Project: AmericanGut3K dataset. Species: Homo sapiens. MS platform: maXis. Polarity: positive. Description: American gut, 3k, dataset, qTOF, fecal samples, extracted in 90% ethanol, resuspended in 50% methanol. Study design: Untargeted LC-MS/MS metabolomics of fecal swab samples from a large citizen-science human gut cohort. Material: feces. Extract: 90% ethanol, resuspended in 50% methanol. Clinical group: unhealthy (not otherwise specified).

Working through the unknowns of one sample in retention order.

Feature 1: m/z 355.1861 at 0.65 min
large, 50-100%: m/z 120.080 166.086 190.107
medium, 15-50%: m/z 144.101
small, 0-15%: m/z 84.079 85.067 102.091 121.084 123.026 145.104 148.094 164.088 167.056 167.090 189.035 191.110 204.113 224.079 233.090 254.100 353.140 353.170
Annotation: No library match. No formula scored well. By mass alone: 120.080 C8H10N+, 84.079 C5H10N+.

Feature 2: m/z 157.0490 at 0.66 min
large, 50-100%: m/z 97.028 [C5H5O2+ loss of C2H4O2] 157.047 [precursor]
medium, 15-50%: m/z 139.038 [C7H7O3+ loss of H2O]
small, 0-15%: m/z 93.045 93.070 111.041 112.071 112.975 123.070 130.048 132.962 132.980 142.048 153.040
Annotation: Likely formula C7H8O4 ([M+H]+, ion C7H9O4+). Estimated probability 0.87.

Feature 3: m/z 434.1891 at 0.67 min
large, 50-100%: m/z 434.188 [precursor]
small, 0-15%: m/z 112.034 155.118 [C8H15N2O+] 166.085 [C9H12NO2+] 167.060 [C11H7N2+] 169.096 [C8H13N2O2+] 183.063 183.136 201.067 203.082 [C8H15N2O2S+] 215.085 235.067 239.189 240.168 272.133 288.116 289.166 [C20H21N2+] 304.112 323.157 [C20H23N2S+] 392.177 [C23H26N3OS+ loss of C2H2O] 415.171 416.171
Annotation: C25H27N3O2S, seen as [M+H]+; assigned to Brexpiprazole, O=c1ccc2ccc(OCCCCN3CCN(c4cccc5sccc45)CC3)cc2[nH]1. This scan alone may not settle the call. Estimated probability 0.92.
Chance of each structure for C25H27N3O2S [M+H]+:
- Brexpiprazole, O=c1ccc2ccc(OCCCCN3CCN(c4cccc5sccc45)CC3)cc2[nH]1 92%
- other 8%

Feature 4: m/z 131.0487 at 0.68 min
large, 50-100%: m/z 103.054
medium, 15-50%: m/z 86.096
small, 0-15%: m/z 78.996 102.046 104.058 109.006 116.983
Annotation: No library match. No formula scored well. Losses from the precursor: CO to 103.054. By mass alone: 103.054 C8H7+.

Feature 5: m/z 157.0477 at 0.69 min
large, 50-100%: m/z 97.028 [C5H5O2+ loss of C2H4O2] 157.048 [precursor]
small, 0-15%: m/z 85.935 98.056 100.074 106.990 110.056 110.074 112.976 125.004 133.949 138.050 139.037 [C7H7O3+ loss of H2O] 139.070 145.046 154.016 154.034
Annotation: Ion formula C7H9O4+; adduct and structure open. This scan alone may not settle the call. Estimated probability 0.94.

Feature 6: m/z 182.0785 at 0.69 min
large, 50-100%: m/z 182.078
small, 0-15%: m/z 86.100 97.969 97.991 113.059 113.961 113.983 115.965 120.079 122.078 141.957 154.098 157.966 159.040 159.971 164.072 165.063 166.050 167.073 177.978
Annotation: Ion formula probably C7H13NNaO3+. This scan alone may not settle the call.

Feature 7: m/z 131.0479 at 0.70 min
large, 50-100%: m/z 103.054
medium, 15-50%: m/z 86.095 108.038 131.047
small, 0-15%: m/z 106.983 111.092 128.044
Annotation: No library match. No formula scored well. Losses from the precursor: CO to 103.054. By mass alone: 103.054 C8H7+.

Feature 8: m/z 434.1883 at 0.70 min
large, 50-100%: m/z 434.187 [precursor]
small, 0-15%: m/z 112.112 [C7H14N+] 127.085 [C6H11N2O+] 159.061 166.085 [C9H12NO2+] 169.096 [C8H13N2O2+] 201.068 210.159 [C11H20N3O+] 227.160 257.196 271.132 272.138 [C15H18N3O2+] 274.158 289.168 [C20H21N2+] 303.045 [C19H11O2S+] 306.129 [C20H20NS+] 323.160 333.145 376.141 392.192 416.184 417.174
Annotation: C25H27N3O2S, seen as [M+H]+; assigned to Brexpiprazole, O=c1ccc2ccc(OCCCCN3CCN(c4cccc5sccc45)CC3)cc2[nH]1. This scan alone may not settle the call. Estimated probability 0.93.
Chance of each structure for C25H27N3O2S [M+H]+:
- Brexpiprazole, O=c1ccc2ccc(OCCCCN3CCN(c4cccc5sccc45)CC3)cc2[nH]1 93%
- other 7%

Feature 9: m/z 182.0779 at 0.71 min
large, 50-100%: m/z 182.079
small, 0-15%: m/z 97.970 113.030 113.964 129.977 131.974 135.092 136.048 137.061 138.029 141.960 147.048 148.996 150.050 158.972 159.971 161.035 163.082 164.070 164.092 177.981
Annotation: Ion formula probably C7H13NNaO3+. This scan alone may not settle the call.

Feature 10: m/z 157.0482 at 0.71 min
large, 50-100%: m/z 97.028 [C5H5O2+ loss of C2H4O2] 157.048 [precursor]
medium, 15-50%: m/z 125.005
small, 0-15%: m/z 80.043 88.073 93.033 [C6H5O+ loss of CH2O2 + H2O] 98.027 106.992 110.069 111.040 112.077 139.073 147.029
Annotation: Ion formula probably C7H9O4+. Estimated probability 0.64.

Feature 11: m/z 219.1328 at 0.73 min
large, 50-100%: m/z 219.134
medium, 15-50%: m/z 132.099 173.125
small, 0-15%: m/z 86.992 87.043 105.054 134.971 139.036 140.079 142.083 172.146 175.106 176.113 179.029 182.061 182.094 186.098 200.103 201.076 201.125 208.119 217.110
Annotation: Ion formula C9H19N2O4+; adduct and structure open. This scan alone may not settle the call.

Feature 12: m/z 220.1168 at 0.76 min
large, 50-100%: m/z 220.116 [precursor]
medium, 15-50%: m/z 90.054 [C3H8NO2+] 132.101 [C6H14NO2+ loss of C3H4O3] 173.127 202.107 [C9H16NO4+ loss of H2O]
small, 0-15%: m/z 86.098 95.053 98.024 [C4H4NO2+] 124.076 [C7H10NO+ loss of C2H8O4] 125.076 131.072 133.104 134.110 142.092 156.107 168.059 184.096 [C9H14NO3+ loss of 2 H2O] 201.120 202.052 204.082 215.085 217.103
Annotation: Tentatively pantothenic acid, CC(C)(CO)C(O)C(=O)NCCC(=O)O (C9H17NO5, [M+H]+). Estimated probability 0.53.
Chance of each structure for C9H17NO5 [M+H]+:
- pantothenic acid, CC(C)(CO)C(O)C(=O)NCCC(=O)O 53%
- other 47%

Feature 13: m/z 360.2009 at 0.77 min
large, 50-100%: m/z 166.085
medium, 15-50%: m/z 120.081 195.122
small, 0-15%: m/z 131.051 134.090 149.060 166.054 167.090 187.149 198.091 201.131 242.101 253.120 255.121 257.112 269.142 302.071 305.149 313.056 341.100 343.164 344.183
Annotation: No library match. Candidate ion formulas, none certain: C17H30NO7+ 0.59. If C17H30NO7+: assigned ions: 255.121 C13H19O5+, 242.101 C11H16NO5+, 198.091 C13H12NO+, 195.122 C8H19O5+, 166.085 C9H12NO2+, 149.060 C9H9O2+.

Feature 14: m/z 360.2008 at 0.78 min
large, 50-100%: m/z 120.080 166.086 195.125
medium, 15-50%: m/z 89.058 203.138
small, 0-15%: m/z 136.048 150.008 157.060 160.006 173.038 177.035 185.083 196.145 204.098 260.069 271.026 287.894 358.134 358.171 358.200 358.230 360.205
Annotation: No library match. No formula scored well. By mass alone: 120.080 C8H10N+.

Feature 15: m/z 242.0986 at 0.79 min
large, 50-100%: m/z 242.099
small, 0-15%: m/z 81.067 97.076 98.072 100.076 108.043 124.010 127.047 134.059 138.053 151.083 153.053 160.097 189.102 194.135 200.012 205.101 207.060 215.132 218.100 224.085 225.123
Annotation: Ion formula probably C9H17NNaO5+. This scan alone may not settle the call.

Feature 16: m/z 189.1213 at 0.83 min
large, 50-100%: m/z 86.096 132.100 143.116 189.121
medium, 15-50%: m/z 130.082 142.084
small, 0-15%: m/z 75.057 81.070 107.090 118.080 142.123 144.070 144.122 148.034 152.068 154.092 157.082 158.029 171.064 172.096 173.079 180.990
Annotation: Ion formula C8H17N2O3+; adduct and structure open. This scan alone may not settle the call.

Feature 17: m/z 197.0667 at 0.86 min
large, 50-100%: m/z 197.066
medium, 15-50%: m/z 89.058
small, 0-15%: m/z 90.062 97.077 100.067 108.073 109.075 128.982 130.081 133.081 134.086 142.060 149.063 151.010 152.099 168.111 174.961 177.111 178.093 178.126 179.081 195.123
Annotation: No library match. No formula scored well. Losses from the precursor: CH4S to 149.063. By mass alone: 89.058 C4H9O2+.

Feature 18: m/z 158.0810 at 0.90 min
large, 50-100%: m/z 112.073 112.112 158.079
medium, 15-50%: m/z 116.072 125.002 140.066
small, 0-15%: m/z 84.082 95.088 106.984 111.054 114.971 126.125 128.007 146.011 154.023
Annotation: Ion formula probably C7H12NO3+. This scan alone may not settle the call.

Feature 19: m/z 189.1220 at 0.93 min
large, 50-100%: m/z 132.101 [C6H14NO2+ loss of C2H3NO] 143.116 [C7H15N2O+ loss of CH2O2] 189.122 [precursor]
medium, 15-50%: m/z 86.096 [C5H12N+]
small, 0-15%: m/z 75.056 [C2H7N2O+] 84.890 88.037 99.064 120.063 120.078 142.031 142.090 143.030 146.060 164.034 167.960 170.084 171.092 171.112 [C8H15N2O2+ loss of H2O] 173.155 178.046 179.107
Annotation: Likely formula C8H16N2O3 ([M+H]+, ion C8H17N2O3+). This scan alone may not settle the call. Estimated probability 0.91.
Chance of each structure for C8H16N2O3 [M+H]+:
- Gly-Ile, CCC(C)C(NC(=O)CN)C(=O)O 15%
- other 85%

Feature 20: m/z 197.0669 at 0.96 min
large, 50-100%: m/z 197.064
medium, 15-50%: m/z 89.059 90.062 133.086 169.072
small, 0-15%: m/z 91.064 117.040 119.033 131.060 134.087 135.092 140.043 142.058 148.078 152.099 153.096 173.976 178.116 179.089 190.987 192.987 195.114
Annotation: Ion formula C7H9N4O3+; adduct and structure open. This scan alone may not settle the call.

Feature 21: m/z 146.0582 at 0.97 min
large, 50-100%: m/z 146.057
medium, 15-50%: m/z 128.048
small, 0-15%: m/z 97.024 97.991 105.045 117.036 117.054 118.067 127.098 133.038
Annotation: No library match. No formula scored well. Losses from the precursor: H2O to 128.048. By mass alone: 117.054 C5H9O3+.

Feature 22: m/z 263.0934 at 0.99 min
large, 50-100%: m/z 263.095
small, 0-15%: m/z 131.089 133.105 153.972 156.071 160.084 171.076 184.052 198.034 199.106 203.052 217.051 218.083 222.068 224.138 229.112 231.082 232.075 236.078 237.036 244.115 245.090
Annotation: Ion formula probably C12H15N4OS+. This scan alone may not settle the call.
